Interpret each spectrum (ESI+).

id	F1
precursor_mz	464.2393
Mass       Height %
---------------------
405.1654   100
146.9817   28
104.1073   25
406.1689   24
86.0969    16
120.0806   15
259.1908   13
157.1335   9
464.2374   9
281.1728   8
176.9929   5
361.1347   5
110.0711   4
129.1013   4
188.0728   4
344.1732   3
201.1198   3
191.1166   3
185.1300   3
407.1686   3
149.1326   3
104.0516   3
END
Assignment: A weak lead: LPC 11:0;O, C19H40NO8P, [M+Na]+. Eluted at 269 s.
Annotated peaks: 86.0969 C5H12N+; 104.1073 C5H14NO+; 120.0806 C8H10N+; 146.9817 C2H5NaO4P+; 176.9929 C3H7NaO5P+; 259.1908 C14H27O4+; 281.1728 C14H26NaO4+; 405.1654 C16H31NaO8P+ (C3H9N lost); 464.2374 C19H40NNaO8P+ precursor

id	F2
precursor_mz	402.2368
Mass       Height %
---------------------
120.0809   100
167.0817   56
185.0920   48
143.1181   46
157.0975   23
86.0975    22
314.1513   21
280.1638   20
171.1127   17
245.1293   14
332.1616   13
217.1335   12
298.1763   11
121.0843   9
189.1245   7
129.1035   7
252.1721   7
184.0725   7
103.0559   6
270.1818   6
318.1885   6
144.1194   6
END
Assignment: Low-mass fragments fit 171.1127 C8H15N2O2+, 167.0817 C8H11N2O2+, 157.0975 C7H13N2O2+, 143.1181 C7H15N2O+, 120.0809 C8H10N+. Eluted at 274 s.

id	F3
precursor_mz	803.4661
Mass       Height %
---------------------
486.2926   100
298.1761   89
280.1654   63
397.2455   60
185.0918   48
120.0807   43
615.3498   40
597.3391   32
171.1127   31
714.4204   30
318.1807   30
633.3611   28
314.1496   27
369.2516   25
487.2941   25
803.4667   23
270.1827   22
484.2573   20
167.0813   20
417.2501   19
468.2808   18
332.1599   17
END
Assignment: Low-mass fragments fit 171.1127 C8H15N2O2+, 167.0813 C8H11N2O2+, 120.0807 C8H10N+. Eluted at 274 s.

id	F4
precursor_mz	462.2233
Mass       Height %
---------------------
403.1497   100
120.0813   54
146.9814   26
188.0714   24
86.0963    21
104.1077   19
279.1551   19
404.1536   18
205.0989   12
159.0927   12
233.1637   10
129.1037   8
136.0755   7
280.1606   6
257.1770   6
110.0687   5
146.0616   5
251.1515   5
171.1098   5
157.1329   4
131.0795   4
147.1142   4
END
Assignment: C19H38NNaO8P+; most likely C19H38NO8P as [M+Na]+. No structure assigned. Eluted at 275 s.
Structure candidates for C19H38NO8P [M+Na]+, most likely first: CCCCCCC(=O)OC(COC(=O)CCC)COP(=O)([O-])OCC[N+](C)(C)C, p=0.09; not listed, p=0.91
Annotated peaks: 86.0963 C5H12N+; 104.1077 C5H14NO+; 120.0813 C8H10N+; 136.0755 C8H10NO+; 146.9814 C2H5NaO4P+; 188.0714 C11H10NO2+; 403.1497 C16H29NaO8P+ (C3H9N lost)

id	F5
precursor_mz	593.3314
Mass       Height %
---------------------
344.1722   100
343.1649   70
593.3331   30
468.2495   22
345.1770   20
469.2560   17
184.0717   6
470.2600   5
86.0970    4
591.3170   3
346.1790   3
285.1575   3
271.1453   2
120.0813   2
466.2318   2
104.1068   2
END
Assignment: C33H45N4O6+; most likely C33H44N4O6 as [M+H]+. No structure assigned. Eluted at 280 s.
Structure candidates for C33H44N4O6 [M+H]+, most likely first: CCC1=C(C)C(Cc2[nH]c(C=C3N=C(CC4NC(=O)C(C)C4CC)C(C)=C3CCC(=O)O)c(CCC(=O)O)c2C)NC1=O (in silico), p=0.16; not listed, p=0.84
Annotated peaks: 184.0717 C7H10N3O3+; 343.1649 C19H23N2O4+; 344.1722 C19H24N2O4+•; 468.2495 C26H34N3O5+; 469.2560 C26H35N3O5+•; 593.3331 C33H45N4O6+ precursor

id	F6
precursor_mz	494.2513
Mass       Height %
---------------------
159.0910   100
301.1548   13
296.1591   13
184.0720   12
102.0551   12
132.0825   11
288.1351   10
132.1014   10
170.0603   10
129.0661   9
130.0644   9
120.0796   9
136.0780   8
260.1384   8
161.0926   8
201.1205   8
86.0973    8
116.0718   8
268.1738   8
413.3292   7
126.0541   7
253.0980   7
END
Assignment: Low-mass fragments fit 161.0926 C6H13N2O3+, 129.0661 C5H9N2O2+, 102.0551 C4H8NO2+. Eluted at 286 s.

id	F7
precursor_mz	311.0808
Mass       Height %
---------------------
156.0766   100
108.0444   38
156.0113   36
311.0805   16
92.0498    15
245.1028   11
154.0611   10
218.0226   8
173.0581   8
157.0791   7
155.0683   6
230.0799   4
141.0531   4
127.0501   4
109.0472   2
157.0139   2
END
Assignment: [M+H]+ of C12H14N4O4S, probably Sulfadimethoxine, COc1cc(NS(=O)(=O)c2ccc(N)cc2)nc(OC)n1. Likely class: Benzene and substituted derivatives. Eluted at 290 s.
Structure candidates for C12H14N4O4S [M+H]+, most likely first: Sulfadimethoxine, COc1cc(NS(=O)(=O)c2ccc(N)cc2)nc(OC)n1, p=0.79; sulphamoprine, COc1cc(OC)nc(NS(=O)(=O)c2ccc(N)cc2)n1, p=0.09; Sulfadoxine, COc1ncnc(NS(=O)(=O)c2ccc(N)cc2)c1OC, p=0.05; not listed, p=0.07
Annotated peaks: 92.0498 C6H6N+; 108.0444 C6H6NO+; 127.0501 C5H7N2O2+; 154.0611 C6H8N3O2+; 156.0113 C6H6NO2S+; 156.0766 C6H10N3O2+; 218.0226 C6H8N3O4S+ (C6H7N lost); 245.1028 C12H13N4O2+ (H2O2S lost); 311.0805 C12H15N4O4S+ precursor

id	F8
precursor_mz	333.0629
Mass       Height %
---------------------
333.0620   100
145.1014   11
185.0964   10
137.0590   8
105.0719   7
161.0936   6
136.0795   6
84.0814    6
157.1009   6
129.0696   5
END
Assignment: [M+Na]+ of C12H14N4O4S, probably Sulfadimethoxine, COc1cc(NS(=O)(=O)c2ccc(N)cc2)nc(OC)n1. This ion alone may not settle the call. Eluted at 290 s.
Annotated peaks: 84.0814 C5H10N+; 129.0696 C10H9+; 137.0590 C8H9O2+; 161.0936 C9H14NaO+; 333.0620 C12H14N4NaO4S+ precursor

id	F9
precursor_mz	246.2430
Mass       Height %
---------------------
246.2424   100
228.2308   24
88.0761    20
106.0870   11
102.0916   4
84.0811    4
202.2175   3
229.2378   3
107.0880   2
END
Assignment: The ion is C14H32NO2+. Eluted at 298 s.
Annotated peaks: 202.2175 C12H28NO+ (C2H4O lost); 246.2424 C14H32NO2+ precursor

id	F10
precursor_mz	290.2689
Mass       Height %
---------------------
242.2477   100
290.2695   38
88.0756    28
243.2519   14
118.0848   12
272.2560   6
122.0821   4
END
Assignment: Ion formula probably C16H36NO3+. Eluted at 327 s.
Structure candidates for C16H36NO3 [M]+, most likely first: dodecyl-hydroxy-bis(2-hydroxyethyl)azanium, CCCCCCCCCCCC[N+](O)(CCO)CCO, p=0.43; not listed, p=0.57
Annotated peaks: 88.0756 C4H10NO+; 242.2477 C15H32NO+ (CH4O2 lost); 290.2695 C16H36NO3+ precursor

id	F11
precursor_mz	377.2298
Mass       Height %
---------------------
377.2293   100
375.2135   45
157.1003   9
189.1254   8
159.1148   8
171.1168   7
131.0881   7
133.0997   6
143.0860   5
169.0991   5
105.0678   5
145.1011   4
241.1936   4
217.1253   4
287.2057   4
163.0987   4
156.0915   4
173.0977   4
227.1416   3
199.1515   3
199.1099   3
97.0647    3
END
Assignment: The ion is C20H34NaO5+. Eluted at 331 s.
Annotated peaks: 97.0647 C6H9O+; 143.0860 C11H11+; 145.1011 C11H13+; 157.1003 C12H13+; 171.1168 C13H15+; 189.1254 C11H18NaO+; 199.1099 C12H16NaO+; 227.1416 C14H20NaO+; 377.2293 C20H34NaO5+ precursor

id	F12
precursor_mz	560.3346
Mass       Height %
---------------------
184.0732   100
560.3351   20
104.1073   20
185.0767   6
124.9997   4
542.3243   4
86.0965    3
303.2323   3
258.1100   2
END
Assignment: C28H51NO8P+; most likely C28H50NO8P as [M+H]+. No structure assigned. Eluted at 335 s.
Annotated peaks: 104.1073 C5H14NO+; 184.0732 C5H15NO4P+; 560.3351 C28H51NO8P+ precursor

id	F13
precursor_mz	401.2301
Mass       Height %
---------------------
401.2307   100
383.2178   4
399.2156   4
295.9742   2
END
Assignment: C22H34NaO5+; most likely C22H34O5 as [M+Na]+. No structure assigned. Eluted at 338 s.

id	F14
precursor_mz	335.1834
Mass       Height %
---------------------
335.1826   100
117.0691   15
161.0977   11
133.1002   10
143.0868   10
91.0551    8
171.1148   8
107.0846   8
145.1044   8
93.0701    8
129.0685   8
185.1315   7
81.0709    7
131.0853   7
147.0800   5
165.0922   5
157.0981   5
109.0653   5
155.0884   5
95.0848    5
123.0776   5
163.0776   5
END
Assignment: Ion formula probably C17H28NaO5+. Eluted at 344 s.
Annotated peaks: 91.0551 C7H7+; 93.0701 C7H9+; 95.0848 C7H11+; 109.0653 C7H9O+; 117.0691 C9H9+; 123.0776 C6H12NaO+; 131.0853 C10H11+; 133.1002 C10H13+; 147.0800 C10H11O+; 335.1826 C17H28NaO5+ precursor

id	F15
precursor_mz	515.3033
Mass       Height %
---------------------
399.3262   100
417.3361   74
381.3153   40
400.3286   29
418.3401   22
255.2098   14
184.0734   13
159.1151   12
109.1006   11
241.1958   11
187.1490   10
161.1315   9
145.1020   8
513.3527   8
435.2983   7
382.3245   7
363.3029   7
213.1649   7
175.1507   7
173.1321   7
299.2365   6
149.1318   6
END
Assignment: C27H47O7S+; most likely C27H46O7S as [M+H]+. No structure assigned. Eluted at 350 s.

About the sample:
Source: Kyphosus vaigiensis
Acquired on: maXis
Study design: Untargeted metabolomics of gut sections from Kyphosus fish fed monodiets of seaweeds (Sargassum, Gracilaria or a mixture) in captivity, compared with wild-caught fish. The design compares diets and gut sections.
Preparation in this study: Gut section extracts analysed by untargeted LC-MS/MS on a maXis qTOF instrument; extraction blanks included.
Sample metadata: treatment: wild diet; setting: wild-caught; material: gut (foregut or midgut)
Title: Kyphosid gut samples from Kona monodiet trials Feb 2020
